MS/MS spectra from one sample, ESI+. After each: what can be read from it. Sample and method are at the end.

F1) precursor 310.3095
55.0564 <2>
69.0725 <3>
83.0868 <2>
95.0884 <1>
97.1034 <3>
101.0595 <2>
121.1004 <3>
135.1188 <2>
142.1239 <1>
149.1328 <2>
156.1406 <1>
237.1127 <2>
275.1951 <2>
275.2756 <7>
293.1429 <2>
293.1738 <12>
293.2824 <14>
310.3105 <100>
Ion formula C20H40NO+; adduct and structure open. A better scan would help confirm this. Observed at 3.6 min.

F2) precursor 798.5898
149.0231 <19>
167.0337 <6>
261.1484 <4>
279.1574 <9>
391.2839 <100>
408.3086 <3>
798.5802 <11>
Tentative composition C45H83NO8P+. What was isolated is the M+2 isotope of that ion. Observed at 3.9 min.

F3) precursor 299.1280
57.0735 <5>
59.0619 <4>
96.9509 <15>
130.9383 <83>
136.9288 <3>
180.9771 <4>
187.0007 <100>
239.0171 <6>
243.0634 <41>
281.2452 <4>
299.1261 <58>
Ion C12H28O2PS2+, likely [M+H]+ of C12H27O2PS2; structure open. Observed at 4.2 min.
Annotated peaks: 96.9509 = H2O2PS+ | 130.9383 = H4O2PS2+ | 187.0007 = C4H12O2PS2+ | 243.0634 = C8H20O2PS2+ (C4H8 lost) | 299.1261 = C12H28O2PS2+ (precursor)

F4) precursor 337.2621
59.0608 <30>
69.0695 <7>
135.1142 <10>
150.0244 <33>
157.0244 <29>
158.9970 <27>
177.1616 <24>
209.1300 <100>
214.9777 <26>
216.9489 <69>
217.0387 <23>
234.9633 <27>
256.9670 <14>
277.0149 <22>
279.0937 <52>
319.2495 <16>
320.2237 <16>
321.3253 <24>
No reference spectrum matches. Formula: undetermined. By mass alone: 69.0695 C5H9+, 59.0608 C2H7N2+. Observed at 4.6 min.

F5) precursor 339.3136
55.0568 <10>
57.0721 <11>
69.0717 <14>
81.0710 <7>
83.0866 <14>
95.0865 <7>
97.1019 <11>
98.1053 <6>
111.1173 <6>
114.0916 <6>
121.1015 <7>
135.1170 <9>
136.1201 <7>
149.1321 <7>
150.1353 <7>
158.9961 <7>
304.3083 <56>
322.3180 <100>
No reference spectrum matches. Formula: undetermined. By mass alone: 135.1170 C10H15+, 121.1015 C9H13+, 114.0916 C6H12NO+, 111.1173 C8H15+, 97.1019 C7H13+. Observed at 4.6 min.

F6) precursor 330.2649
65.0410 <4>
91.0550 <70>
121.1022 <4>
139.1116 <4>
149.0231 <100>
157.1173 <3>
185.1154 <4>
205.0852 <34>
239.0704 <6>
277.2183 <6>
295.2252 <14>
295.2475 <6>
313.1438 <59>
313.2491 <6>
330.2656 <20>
Ion formula C18H36NO4+; adduct and structure open. Observed at 4.8 min.

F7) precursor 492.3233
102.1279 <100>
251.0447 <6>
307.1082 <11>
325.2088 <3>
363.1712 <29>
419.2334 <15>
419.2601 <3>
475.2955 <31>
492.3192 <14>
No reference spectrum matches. Ranked ion formulas (unconfirmed): C30H42N3O3+ (80% of fragment height). Under C30H42N3O3+: assigned ions: 475.2955 C30H39N2O3+, 419.2334 C26H31N2O3+, 363.1712 C22H23N2O3+, 307.1082 C18H15N2O3+, 102.1279 C6H16N+. Precursor loses NH3 to 475.2955. Observed at 5.2 min.

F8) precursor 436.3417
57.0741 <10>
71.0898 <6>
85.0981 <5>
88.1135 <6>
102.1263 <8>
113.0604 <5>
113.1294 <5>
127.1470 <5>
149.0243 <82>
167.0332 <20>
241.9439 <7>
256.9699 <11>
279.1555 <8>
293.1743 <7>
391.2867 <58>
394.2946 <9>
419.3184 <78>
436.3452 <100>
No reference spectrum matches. Formula: undetermined. Precursor loses C3H6 to 394.2946. By mass alone: 113.0604 C6H9O2+. Observed at 5.3 min.

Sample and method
Study design: Plasma metabolomics of high and low capacity running rats fed ad libitum or calorie restricted (40%) for one year. Animals were sampled fed or fasted. The aim is to link caloric restriction effects to intrinsic oxidative capacity.
Run type: standard
Material: lipid standards
Method: reversed phase LC-QTOF
Project: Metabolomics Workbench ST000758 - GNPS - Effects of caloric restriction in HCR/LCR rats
